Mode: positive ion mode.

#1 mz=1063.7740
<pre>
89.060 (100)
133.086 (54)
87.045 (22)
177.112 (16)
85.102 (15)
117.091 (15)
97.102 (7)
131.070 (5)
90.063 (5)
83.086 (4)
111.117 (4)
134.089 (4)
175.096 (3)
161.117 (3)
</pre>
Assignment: Ion formula probably C54H111O19+. Another ion of the same compound would help confirm this. Retention 6.2 min.
Peak assignments: 131.070: C6H11O3+; 117.091: C6H13O2+; 97.102: C7H13+; 89.060: C4H9O2+; 87.045: C4H7O2+; 85.102: C6H13+; 83.086: C6H11+

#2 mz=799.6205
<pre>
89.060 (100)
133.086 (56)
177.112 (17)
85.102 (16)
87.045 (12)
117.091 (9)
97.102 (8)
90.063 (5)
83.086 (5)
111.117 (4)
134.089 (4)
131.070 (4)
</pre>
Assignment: By mass alone: 117.091 C6H13O2+, 97.102 C7H13+, 89.060 C4H9O2+, 87.045 C4H7O2+, 85.102 C6H13+. Commonly read as 89.060 (polyethylene glycol unit), though other structures fit. Formula: undetermined. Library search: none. Retention 6.3 min.

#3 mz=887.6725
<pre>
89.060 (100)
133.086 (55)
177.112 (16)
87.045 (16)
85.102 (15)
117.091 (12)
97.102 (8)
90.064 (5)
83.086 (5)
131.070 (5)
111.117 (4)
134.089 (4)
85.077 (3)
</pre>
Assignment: By mass alone: 117.091 C6H13O2+, 97.102 C7H13+, 89.060 C4H9O2+, 87.045 C4H7O2+, 85.102 C6H13+. Commonly read as 89.060 (polyethylene glycol unit), though other structures fit. Formula: undetermined. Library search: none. Retention 6.3 min.

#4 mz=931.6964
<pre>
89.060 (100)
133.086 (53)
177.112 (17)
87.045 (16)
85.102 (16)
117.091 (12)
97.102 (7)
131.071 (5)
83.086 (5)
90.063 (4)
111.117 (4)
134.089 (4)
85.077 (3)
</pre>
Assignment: [M+H]+ of C48H98O16; a weak lead is CCCCCCCCCCCCCCCCCCOCCOCCOCCOCCOCCOCCOCCOCCOCCOCCOCCOCCOCCOCCOCCO or something close to it. Retention 6.2 min.
Peak assignments: 131.071: C6H11O3+; 117.091: C6H13O2+; 111.117: C8H15+; 97.102: C7H13+; 89.060: C4H9O2+; 87.045: C4H7O2+; 85.102: C6H13+; 83.086: C6H11+
Structure candidates for C48H98O16 [M+H]+, most likely first: CCCCCCCCCCCCCCCCCCOCCOCCOCCOCCOCCOCCOCCOCCOCCOCCOCCOCCOCCOCCOCCO, p=39%; other, p=61%

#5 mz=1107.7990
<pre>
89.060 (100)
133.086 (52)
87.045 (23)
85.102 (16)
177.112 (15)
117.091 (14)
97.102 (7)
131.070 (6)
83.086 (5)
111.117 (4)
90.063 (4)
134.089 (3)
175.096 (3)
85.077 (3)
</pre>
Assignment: Ion formula probably C56H115O20+. Another ion of the same compound would help confirm this. Retention 6.2 min.
Peak assignments: 131.070: C6H11O3+; 117.091: C6H13O2+; 111.117: C8H15+; 97.102: C7H13+; 89.060: C4H9O2+; 87.045: C4H7O2+; 85.102: C6H13+; 83.086: C6H11+

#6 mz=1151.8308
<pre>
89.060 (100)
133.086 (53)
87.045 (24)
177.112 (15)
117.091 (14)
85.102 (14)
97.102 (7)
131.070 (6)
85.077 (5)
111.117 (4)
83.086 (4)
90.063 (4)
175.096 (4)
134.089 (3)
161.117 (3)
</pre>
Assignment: By mass alone: 131.070 C6H11O3+, 117.091 C6H13O2+, 97.102 C7H13+, 89.060 C4H9O2+, 87.045 C4H7O2+, 85.102 C6H13+. Commonly read as 89.060 (polyethylene glycol unit), though other structures fit. Formula: undetermined. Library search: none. Retention 6.2 min.

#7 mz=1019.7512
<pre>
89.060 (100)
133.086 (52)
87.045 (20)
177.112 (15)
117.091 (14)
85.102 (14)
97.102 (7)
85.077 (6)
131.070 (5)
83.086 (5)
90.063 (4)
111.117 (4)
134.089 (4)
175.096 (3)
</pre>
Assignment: By mass alone: 131.070 C6H11O3+, 117.091 C6H13O2+, 97.102 C7H13+, 89.060 C4H9O2+, 87.045 C4H7O2+, 85.102 C6H13+, 85.077 C4H9N2+. Commonly read as 89.060 (polyethylene glycol unit), though other structures fit. Formula: undetermined. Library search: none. Retention 6.2 min.

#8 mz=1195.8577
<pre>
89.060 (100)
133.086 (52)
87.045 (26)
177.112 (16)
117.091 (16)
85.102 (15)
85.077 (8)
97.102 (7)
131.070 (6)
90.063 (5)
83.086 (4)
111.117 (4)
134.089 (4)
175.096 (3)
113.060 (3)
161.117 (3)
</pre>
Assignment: By mass alone: 117.091 C6H13O2+, 97.102 C7H13+, 89.060 C4H9O2+, 87.045 C4H7O2+, 85.102 C6H13+, 85.077 C4H9N2+. Commonly read as 89.060 (polyethylene glycol unit), though other structures fit. Formula: undetermined. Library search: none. Retention 6.2 min.

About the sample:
Study organism: Homo sapiens
Mass spectrometer: Q Exactive
Study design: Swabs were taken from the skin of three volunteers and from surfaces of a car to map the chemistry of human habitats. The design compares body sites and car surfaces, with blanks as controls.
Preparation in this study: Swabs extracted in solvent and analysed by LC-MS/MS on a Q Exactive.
Area: driver
Material: car surface swab
Dataset: MS Group 3 through 3
